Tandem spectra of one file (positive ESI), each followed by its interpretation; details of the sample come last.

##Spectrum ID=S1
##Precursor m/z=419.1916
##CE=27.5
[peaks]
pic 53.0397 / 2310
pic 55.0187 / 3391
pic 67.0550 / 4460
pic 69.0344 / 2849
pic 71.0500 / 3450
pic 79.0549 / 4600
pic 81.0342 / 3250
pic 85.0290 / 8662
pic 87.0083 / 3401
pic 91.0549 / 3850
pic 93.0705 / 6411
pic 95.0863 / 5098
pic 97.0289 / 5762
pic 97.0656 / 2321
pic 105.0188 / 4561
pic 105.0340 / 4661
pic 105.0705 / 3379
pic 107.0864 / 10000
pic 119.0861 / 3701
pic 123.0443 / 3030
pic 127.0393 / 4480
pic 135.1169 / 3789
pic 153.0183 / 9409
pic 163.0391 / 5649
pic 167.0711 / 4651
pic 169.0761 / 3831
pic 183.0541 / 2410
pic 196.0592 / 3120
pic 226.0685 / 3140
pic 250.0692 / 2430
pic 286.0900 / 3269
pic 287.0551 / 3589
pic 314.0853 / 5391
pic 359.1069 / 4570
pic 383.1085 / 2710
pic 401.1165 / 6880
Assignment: Ion formula probably C19H31O10+.
Peak assignments: m/z 167.0711 C9H11O3+; m/z 163.0391 C9H7O3+; m/z 153.0183 C7H5O4+; m/z 135.1169 C10H15+; m/z 127.0393 C6H7O3+; m/z 123.0443 C7H7O2+; m/z 119.0861 C9H11+; m/z 107.0864 C8H11+; m/z 105.0705 C8H9+; m/z 105.0340 C7H5O+; m/z 105.0188 C3H5O4+; m/z 97.0656 C6H9O+; m/z 97.0289 C5H5O2+; m/z 95.0863 C7H11+; m/z 93.0705 C7H9+; m/z 91.0549 C7H7+; m/z 87.0083 C3H3O3+; m/z 85.0290 C4H5O2+; m/z 81.0342 C5H5O+; m/z 79.0549 C6H7+; m/z 71.0500 C4H7O+; m/z 69.0344 C4H5O+; m/z 67.0550 C5H7+; m/z 55.0187 C3H3O+

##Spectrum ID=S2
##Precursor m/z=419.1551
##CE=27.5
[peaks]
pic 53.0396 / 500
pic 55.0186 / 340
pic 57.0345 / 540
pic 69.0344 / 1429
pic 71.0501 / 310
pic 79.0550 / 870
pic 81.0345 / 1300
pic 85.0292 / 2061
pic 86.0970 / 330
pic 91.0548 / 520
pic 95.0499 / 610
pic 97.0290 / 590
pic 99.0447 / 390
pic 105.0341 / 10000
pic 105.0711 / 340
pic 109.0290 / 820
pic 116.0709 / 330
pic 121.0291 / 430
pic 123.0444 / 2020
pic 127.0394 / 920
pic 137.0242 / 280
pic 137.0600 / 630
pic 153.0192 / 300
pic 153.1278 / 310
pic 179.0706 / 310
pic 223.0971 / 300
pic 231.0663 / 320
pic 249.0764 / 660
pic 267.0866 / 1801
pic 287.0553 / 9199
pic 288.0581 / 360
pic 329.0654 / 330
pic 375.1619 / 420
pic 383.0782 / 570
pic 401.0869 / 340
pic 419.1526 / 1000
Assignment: C18H27O11+; most likely C18H26O11 as [M+H]+. No structure assigned.
Peak assignments: m/z 419.1526 C18H27O11+ precursor; m/z 287.0553 C15H11O6+; m/z 267.0866 C13H15O6+; m/z 137.0600 C8H9O2+; m/z 127.0394 C6H7O3+; m/z 123.0444 C7H7O2+; m/z 121.0291 C7H5O2+; m/z 109.0290 C6H5O2+; m/z 105.0341 C7H5O+; m/z 97.0290 C5H5O2+; m/z 95.0499 C6H7O+; m/z 91.0548 C7H7+; m/z 85.0292 C4H5O2+; m/z 81.0345 C5H5O+; m/z 79.0550 C6H7+; m/z 69.0344 C4H5O+; m/z 57.0345 C3H5O+; m/z 53.0396 C4H5+

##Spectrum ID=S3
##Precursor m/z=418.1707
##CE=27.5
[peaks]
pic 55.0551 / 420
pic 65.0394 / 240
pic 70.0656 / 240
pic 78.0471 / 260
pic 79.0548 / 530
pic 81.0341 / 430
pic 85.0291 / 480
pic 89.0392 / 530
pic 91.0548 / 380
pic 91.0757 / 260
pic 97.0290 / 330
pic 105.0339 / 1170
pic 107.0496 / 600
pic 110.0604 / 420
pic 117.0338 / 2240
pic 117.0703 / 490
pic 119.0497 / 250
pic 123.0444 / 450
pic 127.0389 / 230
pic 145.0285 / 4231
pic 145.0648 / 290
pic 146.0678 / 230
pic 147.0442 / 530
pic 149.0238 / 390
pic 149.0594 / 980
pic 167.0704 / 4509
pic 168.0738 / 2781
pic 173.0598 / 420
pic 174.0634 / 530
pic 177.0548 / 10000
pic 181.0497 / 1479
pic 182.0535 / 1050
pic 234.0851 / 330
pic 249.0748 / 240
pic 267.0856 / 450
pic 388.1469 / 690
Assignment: Ion formula probably C18H28NO10+.
Peak assignments: m/z 181.0497 C9H9O4+; m/z 177.0548 C10H9O3+; m/z 173.0598 C11H9O2+; m/z 167.0704 C9H11O3+; m/z 149.0594 C9H9O2+; m/z 147.0442 C9H7O2+; m/z 145.0285 C9H5O2+; m/z 123.0444 C7H7O2+; m/z 117.0703 C9H9+; m/z 117.0338 C8H5O+; m/z 110.0604 C6H8NO+; m/z 107.0496 C7H7O+; m/z 105.0339 C7H5O+; m/z 89.0392 C7H5+; m/z 85.0291 C4H5O2+; m/z 81.0341 C5H5O+; m/z 79.0548 C6H7+; m/z 55.0551 C4H7+

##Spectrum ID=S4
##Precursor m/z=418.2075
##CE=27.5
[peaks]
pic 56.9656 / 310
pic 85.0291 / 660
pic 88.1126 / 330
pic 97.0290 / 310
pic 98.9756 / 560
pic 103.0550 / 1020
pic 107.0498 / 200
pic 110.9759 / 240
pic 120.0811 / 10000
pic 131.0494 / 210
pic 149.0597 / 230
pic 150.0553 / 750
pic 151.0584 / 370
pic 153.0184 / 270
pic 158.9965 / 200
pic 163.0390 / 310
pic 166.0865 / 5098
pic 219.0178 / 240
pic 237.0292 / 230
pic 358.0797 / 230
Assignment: Ranked ion formulas (unconfirmed): C19H32NO9+ (score 0.84, explains 73%). The first would be C19H28O9 as [M+NH4]+. Assuming C19H32NO9+: main product ions: 166.0865 C9H12NO2+, 150.0553 C8H8NO2+, 103.0550 C8H7+, 85.0291 C4H5O2+.

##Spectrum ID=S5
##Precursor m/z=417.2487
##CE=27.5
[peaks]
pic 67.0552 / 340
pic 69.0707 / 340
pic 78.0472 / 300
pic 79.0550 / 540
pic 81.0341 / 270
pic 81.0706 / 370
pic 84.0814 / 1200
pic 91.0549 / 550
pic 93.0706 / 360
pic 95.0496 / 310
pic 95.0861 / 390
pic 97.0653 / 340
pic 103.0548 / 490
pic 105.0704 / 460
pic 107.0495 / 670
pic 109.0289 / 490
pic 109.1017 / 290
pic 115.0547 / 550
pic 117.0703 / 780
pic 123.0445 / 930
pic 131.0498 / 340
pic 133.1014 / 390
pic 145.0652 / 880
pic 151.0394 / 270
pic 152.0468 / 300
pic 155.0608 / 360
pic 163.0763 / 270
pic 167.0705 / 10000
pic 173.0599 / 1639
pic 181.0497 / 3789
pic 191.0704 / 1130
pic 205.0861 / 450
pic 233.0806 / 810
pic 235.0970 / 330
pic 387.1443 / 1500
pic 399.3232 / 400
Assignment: By mass alone: 123.0445 C7H7O2+, 117.0703 C9H9+, 115.0547 C9H7+, 107.0495 C7H7O+, 91.0549 C7H7+, 84.0814 C5H10N+.

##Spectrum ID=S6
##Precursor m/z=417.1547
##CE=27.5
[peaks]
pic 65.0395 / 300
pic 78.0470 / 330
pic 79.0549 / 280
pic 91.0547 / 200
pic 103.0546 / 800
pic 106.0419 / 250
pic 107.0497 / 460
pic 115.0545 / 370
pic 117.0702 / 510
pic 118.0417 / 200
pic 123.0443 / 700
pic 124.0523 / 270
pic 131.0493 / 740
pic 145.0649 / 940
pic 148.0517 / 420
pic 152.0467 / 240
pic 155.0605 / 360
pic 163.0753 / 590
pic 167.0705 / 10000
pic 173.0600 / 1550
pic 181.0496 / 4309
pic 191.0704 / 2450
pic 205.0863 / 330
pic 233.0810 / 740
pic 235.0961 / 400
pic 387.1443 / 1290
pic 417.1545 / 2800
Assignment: [M+H-H2O]+ of C22H26O9; best candidate, uncertain: Ciwujiatone, COc1cc(C(=O)C2COC(c3cc(OC)c(O)c(OC)c3)C2CO)cc(OC)c1O. Class: Furanoid lignans.
Peak assignments: m/z 417.1545 C22H25O8+ precursor; m/z 387.1443 C21H23O7+ (loss of CH2O); m/z 235.0961 C13H15O4+; m/z 233.0810 C13H13O4+; m/z 191.0704 C11H11O3+; m/z 181.0496 C9H9O4+; m/z 173.0600 C11H9O2+; m/z 167.0705 C9H11O3+; m/z 163.0753 C10H11O2+; m/z 145.0649 C10H9O+; m/z 131.0493 C9H7O+; m/z 123.0443 C7H7O2+; m/z 117.0702 C9H9+; m/z 107.0497 C7H7O+; m/z 103.0546 C8H7+
Possible structures for C22H26O9 [M+H-H2O]+ (probability): Ciwujiatone, COc1cc(C(=O)C2COC(c3cc(OC)c(O)c(OC)c3)C2CO)cc(OC)c1O: 0.57; COc1cc(C2OCC3C2COC3(O)c2cc(OC)c(O)c(OC)c2)cc(OC)c1O (in silico): 0.03; other: 0.40

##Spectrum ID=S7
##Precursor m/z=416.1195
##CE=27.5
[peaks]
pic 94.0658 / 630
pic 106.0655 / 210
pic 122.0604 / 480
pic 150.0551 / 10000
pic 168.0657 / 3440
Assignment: Ion formula probably C17H22NO11+.
Peak assignments: m/z 168.0657 C8H10NO3+; m/z 150.0551 C8H8NO2+; m/z 122.0604 C7H8NO+; m/z 94.0658 C6H8N+

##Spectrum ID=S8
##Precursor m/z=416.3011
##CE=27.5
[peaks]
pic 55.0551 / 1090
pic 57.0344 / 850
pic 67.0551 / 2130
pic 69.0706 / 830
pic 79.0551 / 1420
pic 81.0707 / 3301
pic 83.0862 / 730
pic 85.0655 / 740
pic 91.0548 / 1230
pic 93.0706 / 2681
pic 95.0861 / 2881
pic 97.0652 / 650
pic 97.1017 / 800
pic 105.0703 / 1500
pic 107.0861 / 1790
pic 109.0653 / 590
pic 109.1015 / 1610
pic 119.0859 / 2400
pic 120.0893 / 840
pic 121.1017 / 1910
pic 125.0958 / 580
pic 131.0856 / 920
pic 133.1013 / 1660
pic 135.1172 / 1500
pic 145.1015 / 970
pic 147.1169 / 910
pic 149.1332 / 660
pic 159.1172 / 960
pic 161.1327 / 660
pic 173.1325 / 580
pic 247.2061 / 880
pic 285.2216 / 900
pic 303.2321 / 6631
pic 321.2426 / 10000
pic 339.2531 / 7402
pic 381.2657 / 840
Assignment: C22H42NO6+; most likely C22H38O6 as [M+NH4]+. No structure assigned.
Peak assignments: m/z 339.2531 C20H35O4+ (loss of C2H7NO2); m/z 321.2426 C20H33O3+ (loss of C2H9NO3); m/z 303.2321 C20H31O2+; m/z 285.2216 C20H29O+; m/z 173.1325 C13H17+; m/z 161.1327 C12H17+; m/z 159.1172 C12H15+; m/z 149.1332 C11H17+; m/z 147.1169 C11H15+; m/z 145.1015 C11H13+; m/z 135.1172 C10H15+; m/z 133.1013 C10H13+; m/z 131.0856 C10H11+; m/z 125.0958 C8H13O+; m/z 121.1017 C9H13+; m/z 119.0859 C9H11+; m/z 109.1015 C8H13+; m/z 109.0653 C7H9O+; m/z 107.0861 C8H11+; m/z 105.0703 C8H9+; m/z 97.1017 C7H13+; m/z 97.0652 C6H9O+; m/z 95.0861 C7H11+; m/z 93.0706 C7H9+; m/z 91.0548 C7H7+; m/z 85.0655 C5H9O+; m/z 83.0862 C6H11+; m/z 81.0707 C6H9+; m/z 79.0551 C6H7+; m/z 69.0706 C5H9+; m/z 67.0551 C5H7+; m/z 57.0344 C3H5O+; m/z 55.0551 C4H7+

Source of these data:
Organism listed for the study: Rosa multiflora
Instrument: Q Exactive
Data set: Reference metabolome of Rosa multiflora, several tissues, redundant spectra removed
